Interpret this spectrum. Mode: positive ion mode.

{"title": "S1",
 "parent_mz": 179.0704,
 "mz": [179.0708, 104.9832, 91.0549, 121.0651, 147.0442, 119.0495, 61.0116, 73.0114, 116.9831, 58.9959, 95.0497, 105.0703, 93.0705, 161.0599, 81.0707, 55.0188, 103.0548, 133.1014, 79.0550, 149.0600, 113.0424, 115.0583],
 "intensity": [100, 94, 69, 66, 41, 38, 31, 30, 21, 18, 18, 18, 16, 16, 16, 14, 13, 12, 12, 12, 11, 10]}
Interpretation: The ion is C10H11O3+. CE 27.5.
Peak assignments: m/z 179.0708 precursor; m/z 161.0599 C10H9O2+ (loss of H2O); m/z 149.0600 C9H9O2+ (loss of CH2O); m/z 147.0442 C9H7O2+ (loss of CH4O); m/z 121.0651 C8H9O+ (loss of C2H2O2); m/z 119.0495 C8H7O+ (loss of C2H4O2); m/z 105.0703 C8H9+ (loss of C2H2O3); m/z 103.0548 C8H7+ (loss of C2H4O3); m/z 95.0497 C6H7O+ (loss of C4H4O2); m/z 93.0705 C7H9+ (loss of C3H2O3); m/z 91.0549 C7H7+ (loss of C3H4O3); m/z 81.0707 C6H9+ (loss of C4H2O3); m/z 79.0550 C6H7+; m/z 55.0188 C3H3O+
Possible structures for C10H10O3 [M+H]+ (probability): 0.10 Coniferyl aldehyde, COc1cc(C=CC=O)ccc1O; 0.90 not listed

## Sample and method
Organism listed for the study: Allium macrostemon
MS platform: Q Exactive
Dataset: Reference metabolome of Allium macrostemon, several tissues, redundant spectra removed
